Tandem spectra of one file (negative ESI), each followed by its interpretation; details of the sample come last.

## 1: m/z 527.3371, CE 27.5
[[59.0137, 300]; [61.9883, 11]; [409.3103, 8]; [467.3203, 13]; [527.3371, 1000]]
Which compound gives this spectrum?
Likely formula C32H48O6 ([M-H]-, ion C32H47O6-). Estimated probability 0.75.
Annotated peaks: 527.3371 C32H47O6- (precursor); 59.0137 C2H3O2-

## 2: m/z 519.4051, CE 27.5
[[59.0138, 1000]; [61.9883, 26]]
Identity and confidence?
Tentative composition C32H55O5-. Estimated probability 0.65.
Annotated peaks: 59.0138 C2H3O2-

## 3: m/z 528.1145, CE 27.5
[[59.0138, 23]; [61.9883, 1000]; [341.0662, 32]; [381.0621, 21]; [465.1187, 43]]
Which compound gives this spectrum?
Ranked ion formulas (unconfirmed): C25H22NO12- (100% of fragment height); C17H28N3O12P2- (100% of fragment height). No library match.

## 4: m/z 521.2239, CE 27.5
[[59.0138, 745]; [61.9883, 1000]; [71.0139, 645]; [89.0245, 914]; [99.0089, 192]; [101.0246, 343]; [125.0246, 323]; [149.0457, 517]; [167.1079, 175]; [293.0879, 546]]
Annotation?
Ion formula C23H37O13-; adduct and structure open. Estimated probability 0.99.
Annotated peaks: 293.0879 C11H17O9-; 167.1079 C10H15O2-; 149.0457 C5H9O5-; 125.0246 C6H5O3-; 101.0246 C4H5O3-; 99.0089 C4H3O3-; 89.0245 C3H5O3-; 71.0139 C3H3O2-; 59.0138 C2H3O2-

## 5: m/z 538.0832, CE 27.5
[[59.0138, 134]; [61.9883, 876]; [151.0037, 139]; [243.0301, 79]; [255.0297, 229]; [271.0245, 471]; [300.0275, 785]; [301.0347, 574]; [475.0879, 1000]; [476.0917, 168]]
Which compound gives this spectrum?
Ranked ion formulas (unconfirmed): C14H26N3O15P2- (97% of fragment height). Assuming C14H26N3O15P2-: main product ions: 300.0275 C11H11NO7P-, 59.0138 C2H3O2-. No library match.

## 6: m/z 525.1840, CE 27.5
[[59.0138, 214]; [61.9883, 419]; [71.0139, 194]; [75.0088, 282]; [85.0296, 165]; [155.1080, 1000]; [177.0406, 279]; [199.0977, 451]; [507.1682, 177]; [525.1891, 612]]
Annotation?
By mass alone: 155.1080 C9H15O2-, 85.0296 C4H5O2-, 75.0088 C2H3O3-, 71.0139 C3H3O2-, 59.0138 C2H3O2-. No formula scored well. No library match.

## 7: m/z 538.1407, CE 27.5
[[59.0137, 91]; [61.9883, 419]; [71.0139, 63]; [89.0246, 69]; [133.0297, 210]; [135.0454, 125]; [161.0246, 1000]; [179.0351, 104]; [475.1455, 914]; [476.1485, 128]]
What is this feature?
By mass alone: 89.0246 C3H5O3-, 71.0139 C3H3O2-, 59.0137 C2H3O2-. No formula scored well. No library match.

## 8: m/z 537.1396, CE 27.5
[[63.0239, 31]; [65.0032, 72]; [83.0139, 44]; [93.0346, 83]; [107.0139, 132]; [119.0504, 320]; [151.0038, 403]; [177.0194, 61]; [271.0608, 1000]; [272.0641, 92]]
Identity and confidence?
[M-H]- of C28H26O11; a weak lead is O=C(OCC1OC(Oc2cc(O)c3c(c2)OC(c2ccc(O)cc2)CC3=O)C(O)C(O)C1O)c1ccccc1 or something close to it. Estimated probability 0.52.
Ranked candidates for C28H26O11 [M-H]-: O=C(OCC1OC(Oc2cc(O)c3c(c2)OC(c2ccc(O)cc2)CC3=O)C(O)C(O)C1O)c1ccccc1 (0.39); other (0.61)
Annotated peaks: 271.0608 C15H11O5-; 177.0194 C9H5O4-; 119.0504 C8H7O-; 93.0346 C6H5O-; 83.0139 C4H3O2-; 65.0032 C4HO-

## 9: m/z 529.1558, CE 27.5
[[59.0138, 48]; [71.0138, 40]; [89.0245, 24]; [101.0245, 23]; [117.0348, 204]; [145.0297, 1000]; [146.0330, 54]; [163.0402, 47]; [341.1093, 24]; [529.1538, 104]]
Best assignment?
[M-H]- of C23H30O14; a weak lead is CC(=O)OC1C(OC2(CO)OC(CO)C(O)C2OC(=O)C=Cc2ccc(O)cc2)OC(CO)C(O)C1O or something close to it. Estimated probability 0.52.
Ranked candidates for C23H30O14 [M-H]-: CC(=O)OC1C(OC2(CO)OC(CO)C(O)C2OC(=O)C=Cc2ccc(O)cc2)OC(CO)C(O)C1O (0.19); other (0.81)
Annotated peaks: 529.1538 C23H29O14- (precursor); 163.0402 C9H7O3-; 145.0297 C9H5O2-; 117.0348 C8H5O-; 71.0138 C3H3O2-; 59.0138 C2H3O2-

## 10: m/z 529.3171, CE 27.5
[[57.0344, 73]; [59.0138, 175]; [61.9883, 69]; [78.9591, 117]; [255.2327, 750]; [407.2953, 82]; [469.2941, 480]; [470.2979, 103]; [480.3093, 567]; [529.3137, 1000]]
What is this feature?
By mass alone: 59.0138 C2H3O2-, 57.0344 C3H5O-. No formula scored well. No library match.

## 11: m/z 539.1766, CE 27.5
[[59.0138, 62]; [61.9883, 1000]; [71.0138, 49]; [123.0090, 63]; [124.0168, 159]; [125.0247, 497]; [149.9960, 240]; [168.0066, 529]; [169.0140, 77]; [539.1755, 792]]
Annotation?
Ion formula C25H31O13-; adduct and structure open. Estimated probability 1.00.
Annotated peaks: 539.1755 C25H31O13- (precursor); 169.0140 C7H5O5-; 168.0066 C7H4O5-•; 125.0247 C6H5O3-; 124.0168 C6H4O3-•; 71.0138 C3H3O2-; 59.0138 C2H3O2-

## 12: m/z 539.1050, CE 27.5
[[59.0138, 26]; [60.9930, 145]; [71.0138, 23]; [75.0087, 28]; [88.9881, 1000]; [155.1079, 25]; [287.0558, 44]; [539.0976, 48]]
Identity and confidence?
Ranked ion formulas (unconfirmed): C23H23O15- (91% of fragment height). The first would be C23H24O15 as [M-H]-. Assuming C23H23O15-: fragment formulas: 287.0558 C15H11O6-, 88.9881 C2HO4-, 60.9930 CHO3-. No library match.

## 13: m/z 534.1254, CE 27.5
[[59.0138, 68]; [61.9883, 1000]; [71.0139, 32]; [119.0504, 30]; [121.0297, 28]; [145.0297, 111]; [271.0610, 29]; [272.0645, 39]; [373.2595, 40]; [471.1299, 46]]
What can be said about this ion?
Ranked ion formulas (unconfirmed): C24H24NO13- (89% of fragment height). Assuming C24H24NO13-: fragment formulas: 145.0297 C9H5O2-, 59.0138 C2H3O2-. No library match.

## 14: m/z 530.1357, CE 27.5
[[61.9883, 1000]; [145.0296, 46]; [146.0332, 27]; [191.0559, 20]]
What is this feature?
No formula scored well. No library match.

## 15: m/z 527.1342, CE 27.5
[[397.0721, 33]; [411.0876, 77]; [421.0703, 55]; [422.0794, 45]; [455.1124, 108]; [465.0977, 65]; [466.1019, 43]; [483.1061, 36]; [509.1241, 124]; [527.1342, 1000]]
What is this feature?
Tentative composition C30H23O9-. Estimated probability 0.88.
Annotated peaks: 527.1342 C30H23O9- (precursor); 509.1241 C30H21O8-; 465.0977 C28H17O7-; 455.1124 C27H19O7-; 422.0794 C26H14O6-•; 411.0876 C25H15O6-; 397.0721 C24H13O6-

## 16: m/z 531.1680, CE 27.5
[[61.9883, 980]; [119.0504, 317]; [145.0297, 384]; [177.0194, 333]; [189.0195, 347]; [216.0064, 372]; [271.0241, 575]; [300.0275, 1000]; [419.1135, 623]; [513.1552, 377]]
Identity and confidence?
No formula scored well. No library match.

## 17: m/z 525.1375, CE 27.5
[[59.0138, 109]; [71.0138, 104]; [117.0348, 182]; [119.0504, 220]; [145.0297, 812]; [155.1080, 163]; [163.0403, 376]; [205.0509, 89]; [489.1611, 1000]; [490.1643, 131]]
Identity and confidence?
Tentative composition C21H30ClO13-. Estimated probability 0.67.
Annotated peaks: 489.1611 C21H29O13-; 205.0509 C11H9O4-; 163.0403 C9H7O3-; 155.1080 C9H15O2-; 145.0297 C9H5O2-; 119.0504 C8H7O-; 117.0348 C8H5O-; 71.0138 C3H3O2-; 59.0138 C2H3O2-

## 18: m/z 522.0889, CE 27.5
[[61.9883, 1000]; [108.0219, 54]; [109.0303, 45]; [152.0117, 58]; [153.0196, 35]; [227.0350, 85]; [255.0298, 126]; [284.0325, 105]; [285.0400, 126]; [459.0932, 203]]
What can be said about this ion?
Ranked ion formulas (unconfirmed): C14H26N3O14P2- (97% of fragment height). Assuming C14H26N3O14P2-: main product ions: 152.0117 C3H7NO4P-, 109.0303 C6H5O2-. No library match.

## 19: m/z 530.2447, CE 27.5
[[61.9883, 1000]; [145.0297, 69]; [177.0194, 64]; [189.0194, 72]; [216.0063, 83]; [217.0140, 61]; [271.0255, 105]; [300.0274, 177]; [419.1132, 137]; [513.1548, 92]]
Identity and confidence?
Ranked ion formulas (unconfirmed): C25H42NO7P2- (88% of fragment height). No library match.

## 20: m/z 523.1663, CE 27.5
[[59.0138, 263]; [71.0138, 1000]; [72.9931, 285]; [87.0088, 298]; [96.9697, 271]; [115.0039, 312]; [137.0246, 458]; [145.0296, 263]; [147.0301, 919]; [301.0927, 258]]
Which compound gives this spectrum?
Tentative composition C21H31O15-. Estimated probability 0.85.
Annotated peaks: 301.0927 C13H17O8-; 147.0301 C5H7O5-; 145.0296 C9H5O2-; 137.0246 C7H5O3-; 115.0039 C4H3O4-; 87.0088 C3H3O3-; 72.9931 C2HO3-; 71.0138 C3H3O2-; 59.0138 C2H3O2-

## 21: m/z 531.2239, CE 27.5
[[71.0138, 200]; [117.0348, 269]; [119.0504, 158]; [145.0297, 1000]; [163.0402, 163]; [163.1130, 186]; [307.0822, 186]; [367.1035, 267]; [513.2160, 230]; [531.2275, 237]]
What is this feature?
Tentative composition C28H35O10-. Estimated probability 0.58.
Annotated peaks: 531.2275 C28H35O10- (precursor); 367.1035 C17H19O9-; 307.0822 C15H15O7-; 163.1130 C11H15O-; 163.0402 C9H7O3-; 145.0297 C9H5O2-; 119.0504 C8H7O-; 117.0348 C8H5O-; 71.0138 C3H3O2-

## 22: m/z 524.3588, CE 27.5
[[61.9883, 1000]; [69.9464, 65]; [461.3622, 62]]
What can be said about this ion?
Tentative composition C29H50NO7-. Estimated probability 0.78.

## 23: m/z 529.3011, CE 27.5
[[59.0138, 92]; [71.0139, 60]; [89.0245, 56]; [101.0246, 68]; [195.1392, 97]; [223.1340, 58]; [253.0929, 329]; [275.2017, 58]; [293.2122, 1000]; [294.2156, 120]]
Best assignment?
Tentatively the lipid MGMG 18:3;O (C27H46O10, [M-H]-). Estimated probability 0.59.
Annotated peaks: 293.2122 C18H29O3-; 275.2017 C18H27O2-; 253.0929 C9H17O8-; 223.1340 C13H19O3-; 195.1392 C12H19O2-; 101.0246 C4H5O3-; 89.0245 C3H5O3-; 71.0139 C3H3O2-; 59.0138 C2H3O2-

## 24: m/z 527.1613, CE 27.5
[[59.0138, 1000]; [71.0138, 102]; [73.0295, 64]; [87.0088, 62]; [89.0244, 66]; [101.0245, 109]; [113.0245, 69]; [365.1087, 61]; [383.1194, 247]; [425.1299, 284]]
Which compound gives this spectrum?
Likely formula C20H32O16 ([M-H]-, ion C20H31O16-). Estimated probability 0.88.
Annotated peaks: 425.1299 C16H25O13-; 383.1194 C14H23O12-; 365.1087 C14H21O11-; 113.0245 C5H5O3-; 101.0245 C4H5O3-; 89.0244 C3H5O3-; 87.0088 C3H3O3-; 73.0295 C3H5O2-; 71.0138 C3H3O2-; 59.0138 C2H3O2-

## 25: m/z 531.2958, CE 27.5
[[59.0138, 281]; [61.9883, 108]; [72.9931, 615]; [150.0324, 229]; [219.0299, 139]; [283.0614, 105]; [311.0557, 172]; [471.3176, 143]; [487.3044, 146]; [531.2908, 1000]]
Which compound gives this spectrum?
By mass alone: 72.9931 C2HO3-, 59.0138 C2H3O2-. No formula scored well. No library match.

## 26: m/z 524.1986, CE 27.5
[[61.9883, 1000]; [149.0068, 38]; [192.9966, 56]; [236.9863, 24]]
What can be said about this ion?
Ranked ion formulas (unconfirmed): C22H38NO9S2- (100% of fragment height). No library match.

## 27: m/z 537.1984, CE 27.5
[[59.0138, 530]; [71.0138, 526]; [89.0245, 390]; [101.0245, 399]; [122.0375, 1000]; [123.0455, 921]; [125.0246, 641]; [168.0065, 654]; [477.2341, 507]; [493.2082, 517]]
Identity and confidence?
Ranked ion formulas (unconfirmed): C26H33O12- (94% of fragment height); C27H37O7S2- (94% of fragment height). Assuming C26H33O12-: fragments: 493.2082 C25H33O10-, 125.0246 C6H5O3-, 123.0455 C7H7O2-, 101.0245 C4H5O3-, 89.0245 C3H5O3-, 71.0138 C3H3O2-, 59.0138 C2H3O2-. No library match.

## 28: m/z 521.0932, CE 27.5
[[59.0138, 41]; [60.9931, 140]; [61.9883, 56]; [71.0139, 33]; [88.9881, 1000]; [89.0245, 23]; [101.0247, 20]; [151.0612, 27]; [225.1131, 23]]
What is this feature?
Tentative composition C23H21O14-. Estimated probability 0.52.
Annotated peaks: 88.9881 C2HO4-; 60.9931 CHO3-; 59.0138 C2H3O2-

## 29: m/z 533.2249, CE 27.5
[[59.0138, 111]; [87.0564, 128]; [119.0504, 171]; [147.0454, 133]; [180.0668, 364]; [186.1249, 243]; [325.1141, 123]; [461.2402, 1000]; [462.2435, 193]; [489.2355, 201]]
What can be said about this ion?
Precursor loses CO2 to 489.2355. By mass alone: 87.0564 C3H7N2O-, 59.0138 C2H3O2-. Ranked ion formulas (unconfirmed): C25H33N4O9- (94% of fragment height). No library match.

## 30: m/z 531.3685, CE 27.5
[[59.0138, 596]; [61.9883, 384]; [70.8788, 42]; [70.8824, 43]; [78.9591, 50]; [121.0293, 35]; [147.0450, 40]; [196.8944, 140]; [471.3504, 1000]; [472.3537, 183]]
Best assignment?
Ion formula C32H51O6-; adduct and structure open.

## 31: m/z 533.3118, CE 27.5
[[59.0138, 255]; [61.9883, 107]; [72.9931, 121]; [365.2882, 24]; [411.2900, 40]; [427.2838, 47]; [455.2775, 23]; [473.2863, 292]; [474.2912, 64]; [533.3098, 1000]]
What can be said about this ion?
Ion formula C30H45O8-; adduct and structure open.

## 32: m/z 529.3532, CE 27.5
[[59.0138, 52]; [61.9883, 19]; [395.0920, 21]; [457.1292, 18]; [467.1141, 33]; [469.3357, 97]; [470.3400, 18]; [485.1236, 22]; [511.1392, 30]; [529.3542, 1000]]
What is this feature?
Tentative composition C32H49O6-.

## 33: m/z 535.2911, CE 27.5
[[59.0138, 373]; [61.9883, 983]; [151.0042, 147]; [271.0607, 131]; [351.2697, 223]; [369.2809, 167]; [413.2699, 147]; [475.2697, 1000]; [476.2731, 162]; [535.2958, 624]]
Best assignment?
Precursor loses C2H4O2 to 475.2697. By mass alone: 59.0138 C2H3O2-. No formula scored well. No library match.

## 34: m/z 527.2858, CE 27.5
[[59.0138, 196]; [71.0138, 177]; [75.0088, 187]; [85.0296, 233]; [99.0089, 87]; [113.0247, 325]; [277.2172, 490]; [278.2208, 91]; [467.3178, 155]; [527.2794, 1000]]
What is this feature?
Ranked ion formulas (unconfirmed): C27H43O10- (83% of fragment height). Assuming C27H43O10-: assigned ions: 277.2172 C18H29O2-, 113.0247 C5H5O3-, 99.0089 C4H3O3-, 85.0296 C4H5O2-, 75.0088 C2H3O3-, 71.0138 C3H3O2-, 59.0138 C2H3O2-. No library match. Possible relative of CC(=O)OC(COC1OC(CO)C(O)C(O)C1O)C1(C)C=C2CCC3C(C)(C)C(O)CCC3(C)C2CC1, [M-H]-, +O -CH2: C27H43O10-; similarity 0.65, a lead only.
